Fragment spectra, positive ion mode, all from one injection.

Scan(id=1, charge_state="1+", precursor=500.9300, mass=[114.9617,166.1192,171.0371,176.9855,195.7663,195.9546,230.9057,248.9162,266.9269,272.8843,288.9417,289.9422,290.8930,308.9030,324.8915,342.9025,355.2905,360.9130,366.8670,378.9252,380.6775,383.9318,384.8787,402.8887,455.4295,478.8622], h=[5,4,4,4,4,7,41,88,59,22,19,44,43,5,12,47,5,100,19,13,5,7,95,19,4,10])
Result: Reads as inorganic or metal-containing ion. It comes off at 313 s.

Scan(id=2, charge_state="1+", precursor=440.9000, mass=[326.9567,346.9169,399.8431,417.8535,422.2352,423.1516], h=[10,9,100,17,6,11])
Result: Reads as inorganic or metal-containing ion. A better scan would help confirm this. It comes off at 348 s.

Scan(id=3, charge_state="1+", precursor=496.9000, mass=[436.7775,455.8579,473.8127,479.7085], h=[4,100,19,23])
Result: Reads as inorganic or metal-containing ion. A better scan would help confirm this. It comes off at 319 s.

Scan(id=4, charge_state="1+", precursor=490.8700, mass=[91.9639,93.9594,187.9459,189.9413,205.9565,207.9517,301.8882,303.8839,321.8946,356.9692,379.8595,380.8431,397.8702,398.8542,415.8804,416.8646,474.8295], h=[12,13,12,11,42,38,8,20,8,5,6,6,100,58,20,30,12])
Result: Reads as inorganic or metal-containing ion. It comes off at 319 s.

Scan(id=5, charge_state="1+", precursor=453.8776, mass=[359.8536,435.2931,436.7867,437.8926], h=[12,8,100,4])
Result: Reads as inorganic or metal-containing ion. A better scan would help confirm this. It comes off at 346 s.

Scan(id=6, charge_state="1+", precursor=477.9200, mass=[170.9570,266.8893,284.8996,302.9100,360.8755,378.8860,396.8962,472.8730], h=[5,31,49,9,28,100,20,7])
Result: Reads as inorganic or metal-containing ion. It comes off at 313 s.

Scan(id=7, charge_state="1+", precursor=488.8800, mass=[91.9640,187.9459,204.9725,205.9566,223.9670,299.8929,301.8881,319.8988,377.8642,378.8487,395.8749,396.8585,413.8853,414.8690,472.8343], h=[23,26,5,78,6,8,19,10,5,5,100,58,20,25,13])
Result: Reads as inorganic or metal-containing ion. It comes off at 317 s.

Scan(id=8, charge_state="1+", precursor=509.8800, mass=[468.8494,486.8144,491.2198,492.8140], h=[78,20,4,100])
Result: Reads as inorganic or metal-containing ion. A better scan would help confirm this. It comes off at 322 s.

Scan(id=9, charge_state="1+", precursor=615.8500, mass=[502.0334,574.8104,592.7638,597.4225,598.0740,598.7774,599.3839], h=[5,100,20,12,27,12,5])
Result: Reads as inorganic or metal-containing ion. A better scan would help confirm this. It comes off at 349 s.

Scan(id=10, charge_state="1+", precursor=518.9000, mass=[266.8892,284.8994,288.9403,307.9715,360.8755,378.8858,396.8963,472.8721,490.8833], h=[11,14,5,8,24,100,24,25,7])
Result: Reads as inorganic or metal-containing ion. It comes off at 312 s.

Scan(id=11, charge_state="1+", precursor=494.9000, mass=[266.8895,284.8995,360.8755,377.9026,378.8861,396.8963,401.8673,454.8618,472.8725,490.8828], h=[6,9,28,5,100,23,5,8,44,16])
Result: Reads as inorganic or metal-containing ion. It comes off at 316 s.

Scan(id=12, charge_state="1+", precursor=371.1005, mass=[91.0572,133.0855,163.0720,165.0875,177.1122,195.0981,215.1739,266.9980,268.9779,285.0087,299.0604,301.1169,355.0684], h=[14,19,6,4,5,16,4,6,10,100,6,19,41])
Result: Reads as siloxane background ion. A better scan would help confirm this. It comes off at 341 s.

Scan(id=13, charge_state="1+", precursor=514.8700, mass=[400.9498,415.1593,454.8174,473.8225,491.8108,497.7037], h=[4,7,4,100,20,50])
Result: Reads as inorganic or metal-containing ion. A better scan would help confirm this. It comes off at 335 s.

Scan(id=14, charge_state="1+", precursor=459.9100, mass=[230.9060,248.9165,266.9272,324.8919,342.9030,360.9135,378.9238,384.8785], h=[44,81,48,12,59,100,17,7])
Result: Reads as inorganic or metal-containing ion. It comes off at 311 s.

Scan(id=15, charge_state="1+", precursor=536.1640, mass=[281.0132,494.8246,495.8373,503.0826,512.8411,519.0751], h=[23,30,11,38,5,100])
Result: Reads as siloxane background ion. A better scan would help confirm this. It comes off at 330 s.

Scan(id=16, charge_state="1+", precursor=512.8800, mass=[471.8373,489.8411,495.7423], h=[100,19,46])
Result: Reads as inorganic or metal-containing ion. It comes off at 326 s.

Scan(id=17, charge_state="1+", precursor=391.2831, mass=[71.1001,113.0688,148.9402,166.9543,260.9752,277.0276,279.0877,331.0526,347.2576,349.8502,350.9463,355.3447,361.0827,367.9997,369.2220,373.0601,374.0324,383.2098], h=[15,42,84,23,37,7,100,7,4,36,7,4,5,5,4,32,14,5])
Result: Best ion formula, uncertain: C24H39O4+. A better scan would help confirm this. Much of the strong signal is not assigned to this ion. It comes off at 355 s.

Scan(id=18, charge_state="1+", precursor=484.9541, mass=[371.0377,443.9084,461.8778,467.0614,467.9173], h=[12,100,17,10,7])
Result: Reads as inorganic or metal-containing ion. A better scan would help confirm this. It comes off at 315 s.

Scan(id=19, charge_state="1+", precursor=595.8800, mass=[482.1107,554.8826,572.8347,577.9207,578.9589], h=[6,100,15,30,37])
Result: Reads as inorganic or metal-containing ion. It comes off at 332 s.

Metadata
Organism: Homo sapiens
Acquired on: LTQ Orbitrap Velos
Preparation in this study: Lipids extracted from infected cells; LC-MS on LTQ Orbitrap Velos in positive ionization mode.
This injection: strain: 2B4; treatment: mock infection; material: cells; time: 60 h post-infection; dose: MOI 5; method: lipidomics, positive ionization, LTQ Orbitrap Velos
Project: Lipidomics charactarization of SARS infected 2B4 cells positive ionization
